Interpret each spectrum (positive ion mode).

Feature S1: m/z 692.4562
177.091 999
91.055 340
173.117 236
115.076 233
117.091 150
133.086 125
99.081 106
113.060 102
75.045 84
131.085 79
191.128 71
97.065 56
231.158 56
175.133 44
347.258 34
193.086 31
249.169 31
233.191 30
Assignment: Tentative formulas, best first: C35H66NO12+ 0.24. By mass alone: 133.086 C6H13O3+, 131.085 C10H11+, 117.091 C6H13O2+, 115.076 C6H11O2+, 113.060 C6H9O2+, 99.081 C6H11O+, 97.065 C6H9O+, 91.055 C7H7+, 75.045 C3H7O2+. RT = 387 s

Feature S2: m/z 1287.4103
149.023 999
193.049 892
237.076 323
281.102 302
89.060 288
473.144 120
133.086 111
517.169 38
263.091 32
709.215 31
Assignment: By mass alone: 133.086 C6H13O3+, 89.060 C4H9O2+. RT = 387 s

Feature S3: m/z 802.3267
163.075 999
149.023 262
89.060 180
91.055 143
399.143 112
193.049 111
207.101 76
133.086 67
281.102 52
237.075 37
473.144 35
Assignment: Ion formula probably C40H52NO16+. RT = 384 s.
Assigned peaks: 89.060 = C4H9O2+; 91.055 = C7H7+; 133.086 = C6H13O3+; 149.023 = C8H5O3+; 163.075 = C10H11O2+; 193.049 = C10H9O4+; 207.101 = C12H15O3+; 281.102 = C14H17O6+; 399.143 = C22H23O7+

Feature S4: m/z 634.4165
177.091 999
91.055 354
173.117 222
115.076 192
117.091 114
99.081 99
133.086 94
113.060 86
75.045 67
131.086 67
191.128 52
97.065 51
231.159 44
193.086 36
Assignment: Tentative formulas, best first: C32H60NO11+ 0.81. The first would be C32H56O11 as [M+NH4]+. Under C32H60NO11+: fragments: 231.159 C12H23O4+, 191.128 C9H19O4+, 177.091 C11H13O2+, 173.117 C9H17O3+, 133.086 C6H13O3+, 131.086 C10H11+, 117.091 C6H13O2+, 115.076 C6H11O2+, 113.060 C6H9O2+, 99.081 C6H11O+, 97.065 C6H9O+, 91.055 C7H7+, 75.045 C3H7O2+. RT = 380 s

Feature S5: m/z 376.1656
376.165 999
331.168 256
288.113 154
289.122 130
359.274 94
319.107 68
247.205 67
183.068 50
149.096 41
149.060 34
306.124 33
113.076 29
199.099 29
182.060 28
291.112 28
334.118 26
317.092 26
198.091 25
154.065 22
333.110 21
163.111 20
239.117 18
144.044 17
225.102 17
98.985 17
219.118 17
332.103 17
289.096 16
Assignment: C22H22N3O3+; most likely C22H21N3O3 as [M+H]+. No structure assigned. RT = 392 s.
Assigned peaks: 144.044 = C9H6NO+; 149.060 = C9H9O2+; 149.096 = C10H13O+; 154.065 = C11H8N+; 163.111 = C11H15O+; 182.060 = C12H8NO+; 183.068 = C12H9NO+•; 198.091 = C13H12NO+; 199.099 = C13H13NO+•; 219.118 = C17H15+; 225.102 = C14H13N2O+; 239.117 = C15H15N2O+; 288.113 = C18H14N3O+ loss of C4H8O2; 289.096 = C18H13N2O2+ loss of C4H9NO; 289.122 = C20H17O2+ loss of C2H5N3O; 291.112 = C18H15N2O2+ loss of C4H7NO; 306.124 = C18H16N3O2+ loss of C4H6O; 317.092 = C19H13N2O3+ loss of C3H9N; 319.107 = C19H15N2O3+ loss of C3H7N; 331.168 = C21H21N3O+•; 332.103 = C19H14N3O3+ loss of C3H8; 334.118 = C19H16N3O3+ loss of C3H6; 376.165 = C22H22N3O3+ (precursor)

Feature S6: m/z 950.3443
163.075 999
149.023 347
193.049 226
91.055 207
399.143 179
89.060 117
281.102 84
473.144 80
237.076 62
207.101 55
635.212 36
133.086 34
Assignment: By mass alone: 91.055 C7H7+, 89.060 C4H9O2+. RT = 392 s

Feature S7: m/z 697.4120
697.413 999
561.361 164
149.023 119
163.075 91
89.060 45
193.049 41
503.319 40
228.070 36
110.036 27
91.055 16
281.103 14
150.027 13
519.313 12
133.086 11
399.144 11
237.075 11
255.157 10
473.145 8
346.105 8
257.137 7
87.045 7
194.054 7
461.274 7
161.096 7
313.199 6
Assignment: By mass alone: 133.086 C6H13O3+, 91.055 C7H7+, 89.060 C4H9O2+. RT = 388 s

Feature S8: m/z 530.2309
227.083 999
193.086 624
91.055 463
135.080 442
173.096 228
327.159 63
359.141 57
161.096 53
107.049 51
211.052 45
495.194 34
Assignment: Tentative formulas, best first: C28H37NO7P+ 0.30. By mass alone: 135.080 C9H11O+, 107.049 C7H7O+, 91.055 C7H7+. RT = 396 s

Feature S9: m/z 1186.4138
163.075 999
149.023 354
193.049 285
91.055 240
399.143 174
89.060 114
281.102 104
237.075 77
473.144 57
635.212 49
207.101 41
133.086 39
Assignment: By mass alone: 91.055 C7H7+, 89.060 C4H9O2+. RT = 398 s

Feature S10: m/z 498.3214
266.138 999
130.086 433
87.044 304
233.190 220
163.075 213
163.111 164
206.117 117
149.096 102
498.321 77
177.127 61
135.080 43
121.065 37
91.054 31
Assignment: Tentative formulas, best first: C30H44NO5+ 0.88. Under C30H44NO5+: peaks explained: 266.138 C14H20NO4+, 233.190 C16H25O+, 206.117 C12H16NO2+, 177.127 C12H17O+, 163.111 C11H15O+, 163.075 C10H11O2+, 149.096 C10H13O+, 135.080 C9H11O+, 130.086 C6H12NO2+, 87.044 C4H7O2+. RT = 384 s

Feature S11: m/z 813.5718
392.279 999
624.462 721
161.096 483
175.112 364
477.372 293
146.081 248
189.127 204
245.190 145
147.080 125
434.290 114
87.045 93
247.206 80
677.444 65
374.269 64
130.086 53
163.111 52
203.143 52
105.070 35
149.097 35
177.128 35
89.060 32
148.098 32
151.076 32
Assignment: By mass alone: 146.081 C6H12NO3+, 130.086 C6H12NO2+, 87.045 C4H7O2+. RT = 398 s

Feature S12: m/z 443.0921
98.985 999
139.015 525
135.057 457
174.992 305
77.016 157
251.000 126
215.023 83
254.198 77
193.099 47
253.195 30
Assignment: Tentative formulas, best first: C13H25NaO13P+ 0.08. RT = 393 s

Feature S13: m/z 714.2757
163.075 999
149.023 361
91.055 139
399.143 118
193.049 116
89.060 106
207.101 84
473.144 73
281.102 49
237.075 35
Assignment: Tentative formulas, best first: C36H44NO14+ 0.50. By mass alone: 91.055 C7H7+, 89.060 C4H9O2+. RT = 383 s

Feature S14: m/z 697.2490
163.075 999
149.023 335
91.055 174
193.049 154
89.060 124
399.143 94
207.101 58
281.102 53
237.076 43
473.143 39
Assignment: Tentative formulas, best first: C36H41O14+ 0.67. The first would be C36H40O14 as [M+H]+. Under C36H41O14+: assigned ions: 399.143 C22H23O7+, 281.102 C14H17O6+, 237.076 C12H13O5+, 207.101 C12H15O3+, 193.049 C10H9O4+, 163.075 C10H11O2+, 149.023 C8H5O3+, 91.055 C7H7+, 89.060 C4H9O2+. RT = 383 s

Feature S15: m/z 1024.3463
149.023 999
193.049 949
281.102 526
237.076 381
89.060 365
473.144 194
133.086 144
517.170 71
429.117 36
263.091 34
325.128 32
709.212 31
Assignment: C50H58NO22+; most likely C50H54O22 as [M+NH4]+. No structure assigned. RT = 379 s.
Assigned peaks: 89.060 = C4H9O2+; 133.086 = C6H13O3+; 149.023 = C8H5O3+; 193.049 = C10H9O4+; 237.076 = C12H13O5+; 281.102 = C14H17O6+; 473.144 = C24H25O10+; 517.170 = C26H29O11+
Chance of each structure for C50H54O22 [M+NH4]+: O=C(OCCO)c1ccccc1C(=O)OCCOCCOC(=O)c1ccccc1C(=O)OCCOCCOC(=O)c1ccccc1C(=O)OCCOCCOC(=O)c1ccccc1C(=O)OCCOCCO (in silico) 0.06; O=C(O)c1ccccc1C(=O)OCCOCCOC(=O)c1ccccc1C(=O)OCCOCCOC(=O)c1ccccc1C(=O)OCCOCCOC(=O)c1ccccc1C(=O)OCCOCCOCCO (in silico) 0.06; something else 0.88

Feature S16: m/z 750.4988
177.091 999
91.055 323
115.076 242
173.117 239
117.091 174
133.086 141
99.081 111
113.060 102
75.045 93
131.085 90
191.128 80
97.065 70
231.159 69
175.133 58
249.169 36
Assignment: Tentative formulas, best first: C38H72NO13+ 0.45. By mass alone: 133.086 C6H13O3+, 131.085 C10H11+, 117.091 C6H13O2+, 115.076 C6H11O2+, 113.060 C6H9O2+, 99.081 C6H11O+, 97.065 C6H9O+, 91.055 C7H7+, 75.045 C3H7O2+. RT = 394 s

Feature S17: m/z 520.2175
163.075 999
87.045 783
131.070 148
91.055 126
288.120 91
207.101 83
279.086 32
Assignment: Tentative formulas, best first: C26H34NO10+ 0.85. The first would be C26H30O10 as [M+NH4]+. Under C26H34NO10+: assigned ions: 207.101 C12H15O3+, 163.075 C10H11O2+, 131.070 C6H11O3+, 91.055 C7H7+, 87.045 C4H7O2+. RT = 385 s

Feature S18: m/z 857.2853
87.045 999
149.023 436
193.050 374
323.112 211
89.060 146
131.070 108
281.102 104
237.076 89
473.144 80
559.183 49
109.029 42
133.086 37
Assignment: Ion formula probably C42H49O19+. Another ion of the same compound would help confirm this. RT = 379 s.
Assigned peaks: 87.045 = C4H7O2+; 89.060 = C4H9O2+; 109.029 = C6H5O2+; 131.070 = C6H11O3+; 149.023 = C8H5O3+; 193.050 = C10H9O4+; 237.076 = C12H13O5+; 281.102 = C14H17O6+; 323.112 = C16H19O7+; 473.144 = C24H25O10+; 559.183 = C28H31O12+

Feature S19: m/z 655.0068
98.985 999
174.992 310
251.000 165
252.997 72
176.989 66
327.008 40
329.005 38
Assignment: Tentative formulas, best first: C19H22NaO20P2+ 0.17. RT = 381 s

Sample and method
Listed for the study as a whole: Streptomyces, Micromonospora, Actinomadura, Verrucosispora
Instrument: Q Exactive
Sample metadata: time: 7 days; method: Q Exactive, C18, positive mode; medium: medium A1; material: bacterial culture crude extract; strain: PTE-017; extract: ethyl acetate
Study: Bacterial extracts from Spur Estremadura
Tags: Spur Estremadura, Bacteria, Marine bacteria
